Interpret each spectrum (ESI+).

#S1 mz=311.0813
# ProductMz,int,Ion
92.050,18,C6H6N+
108.045,35,C6H6NO+
127.050,4,C5H7N2O2+ (loss of C7H8N2O2S)
141.053,4,
154.062,10,C6H8N3O2+ (loss of C6H7NO2S)
155.068,8,
156.011,38,C6H6NO2S+ (loss of C6H9N3O2)
156.077,100,C6H10N3O2+ (loss of C6H5NO2S)
157.080,7,
173.059,7,
218.023,8,C6H8N3O4S+ (loss of C6H7N)
230.079,5,
245.104,12,C12H13N4O2+ (loss of H2O2S)
311.081,17,C12H15N4O4S+ (precursor)
Interpretation: [M+H]+ of C12H14N4O4S, probably Sulfadimethoxine, COc1cc(NS(=O)(=O)c2ccc(N)cc2)nc(OC)n1. Likely class: Benzene and substituted derivatives. (p = 0.79). tR 263 s.
Chance of each structure for C12H14N4O4S [M+H]+: Sulfadimethoxine, COc1cc(NS(=O)(=O)c2ccc(N)cc2)nc(OC)n1 (79%); sulphamoprine, COc1cc(OC)nc(NS(=O)(=O)c2ccc(N)cc2)n1 (9%); Sulfadoxine, COc1ncnc(NS(=O)(=O)c2ccc(N)cc2)c1OC (5%); none of these (7%)

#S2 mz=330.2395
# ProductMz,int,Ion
86.098,11,
105.034,21,C7H5O+
137.063,6,
143.118,24,C7H15N2O+ (loss of C9H17NO3)
149.025,6,
149.060,100,C9H9O2+ (loss of C7H23N3O2)
150.063,7,
151.077,4,
160.135,6,
227.107,5,
Interpretation: Ion formula probably C16H32N3O4+. Another ion of the same compound would help confirm this. (p = 0.74). tR 263 s.

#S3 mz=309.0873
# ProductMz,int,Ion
180.079,3,
205.076,6,C14H9N2+ (loss of C3H4O4)
206.084,16,C14H10N2+•
207.089,7,
232.064,3,
234.078,4,
235.084,8,
263.082,100,C16H11N2O2+ (loss of CH2O2)
264.084,18,
281.092,13,C16H13N2O3+ (loss of CO)
309.087,5,C17H13N2O4+ (precursor)
Interpretation: [M+H]+ of C17H12N2O4, probably Flazin, O=C(O)c1cc2c([nH]c3ccccc32)c(-c2ccc(CO)o2)n1. Likely class: Harmala alkaloids. (p = 0.81). tR 274 s.
Chance of each structure for C17H12N2O4 [M+H]+: Flazin, O=C(O)c1cc2c([nH]c3ccccc32)c(-c2ccc(CO)o2)n1 (81%); none of these (19%)

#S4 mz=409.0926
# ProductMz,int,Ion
336.064,2,
348.063,10,C20H12O6+•
349.066,3,
351.048,3,
364.058,5,C20H12O7+•
365.066,5,C20H13O7+ (loss of C2H4O)
366.066,1,
377.065,2,C21H13O7+ (loss of CH4O)
379.046,3,C20H11O8+ (loss of C2H6)
380.049,1,
393.062,48,C21H13O8+ (loss of CH4)
394.017,2,
394.066,22,
395.070,5,
409.092,100,C22H17O8+ (precursor)
Interpretation: Ion C22H17O8+, likely [M+H]+ of C22H16O8; structure open. (p = 0.71). tR 275 s.
Chance of each structure for C22H16O8 [M+H]+: COc1cc2oc3c(c2cc1OC)C(=O)c1oc2cc(OC)c(OC)cc2c1C3=O (15%); none of these (85%)

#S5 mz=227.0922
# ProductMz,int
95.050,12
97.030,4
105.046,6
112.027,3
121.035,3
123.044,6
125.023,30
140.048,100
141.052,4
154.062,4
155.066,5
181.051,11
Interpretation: Mass differences fit C2H6O to 181.051, C5H8O4 to 95.050. Ranked ion formulas (unconfirmed): C11H15O5+, score 0.74. Top candidate: [M+H]+ of C11H14O5. If C11H15O5+: main product ions: 181.051 C9H9O4+, 125.023 C6H5O3+, 123.044 C7H7O2+. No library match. tR 282 s.

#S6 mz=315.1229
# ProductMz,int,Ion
105.034,44,C7H5O+ benzoyl
106.038,4,
149.013,4,
149.060,100,C9H9O2+ (loss of C9H10O3)
150.062,8,
153.020,8,
229.052,4,
246.051,4,
257.045,3,
273.038,3,
274.044,7,
285.040,8,
302.042,29,
Interpretation: [M+H]+ of C18H18O5, probably Diethylene glycol dibenzoate, O=C(OCCOCCOC(=O)c1ccccc1)c1ccccc1. A better scan would help confirm this. (p = 0.77). tR 302 s.
Chance of each structure for C18H18O5 [M+H]+: Diethylene glycol dibenzoate, O=C(OCCOCCOC(=O)c1ccccc1)c1ccccc1 (77%); none of these (23%)

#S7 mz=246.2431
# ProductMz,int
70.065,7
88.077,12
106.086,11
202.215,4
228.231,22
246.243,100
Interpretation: Ion formula C14H32NO2+; adduct and structure open. A better scan would help confirm this. tR 304 s.

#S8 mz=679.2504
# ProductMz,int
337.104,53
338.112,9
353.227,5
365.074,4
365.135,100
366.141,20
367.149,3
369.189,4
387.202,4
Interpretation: Ranked ion formulas (unconfirmed): C35H39N2O12+, score 0.22. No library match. tR 313 s.

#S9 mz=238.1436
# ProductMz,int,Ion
108.078,4,
109.065,4,C7H9O+ (loss of C6H11NO2)
119.084,4,
136.113,24,C9H14N+ (loss of C4H6O3)
137.096,5,C9H13O+ (loss of C4H7NO2)
137.115,3,
148.075,15,C9H10NO+ (loss of C4H10O2)
149.081,4,
150.128,4,
178.123,100,C11H16NO+ (loss of C2H4O2)
179.125,9,
238.144,12,C13H20NO3+ (precursor)
Interpretation: Ion C13H20NO3+, likely [M+H]+ of C13H19NO3; structure open. (p = 0.85). tR 325 s.

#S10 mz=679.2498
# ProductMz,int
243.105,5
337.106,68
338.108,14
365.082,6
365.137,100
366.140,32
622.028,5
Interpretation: Ranked ion formulas (unconfirmed): C27H43N4O14S+, score 0.15. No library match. tR 341 s.

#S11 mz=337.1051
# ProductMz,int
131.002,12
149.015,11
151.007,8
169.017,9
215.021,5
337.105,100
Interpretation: Ion formula C18H18NaO5+; adduct and structure open. Another ion of the same compound would help confirm this. tR 350 s.

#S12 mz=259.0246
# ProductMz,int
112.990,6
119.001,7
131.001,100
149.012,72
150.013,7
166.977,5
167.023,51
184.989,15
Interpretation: Likely metal adduct ion. (p = 0.82). tR 368 s.

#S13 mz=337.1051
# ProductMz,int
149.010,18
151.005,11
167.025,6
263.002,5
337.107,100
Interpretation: Ion formula C18H18NaO5+; adduct and structure open. Another ion of the same compound would help confirm this. tR 381 s.

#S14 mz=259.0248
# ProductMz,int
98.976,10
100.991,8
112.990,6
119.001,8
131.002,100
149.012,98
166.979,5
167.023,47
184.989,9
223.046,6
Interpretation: Likely metal adduct ion. (p = 0.82). tR 400 s.

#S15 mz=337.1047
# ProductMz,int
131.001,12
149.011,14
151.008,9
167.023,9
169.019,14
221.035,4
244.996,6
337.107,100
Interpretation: Ion formula C18H18NaO5+; adduct and structure open. Another ion of the same compound would help confirm this. tR 415 s.

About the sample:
Source given for the study: food fermentation metagenome
MS platform: maXis
Preparation in this study: Ethanol extraction of fermented liquids; C18 reversed-phase UHPLC, Bruker maXis Impact, positive polarity LC-MS/MS.
Method: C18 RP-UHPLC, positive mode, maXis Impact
Extract: ethanol
Data set: GFOP - Food - Plate3 fermentedLQ
MassIVE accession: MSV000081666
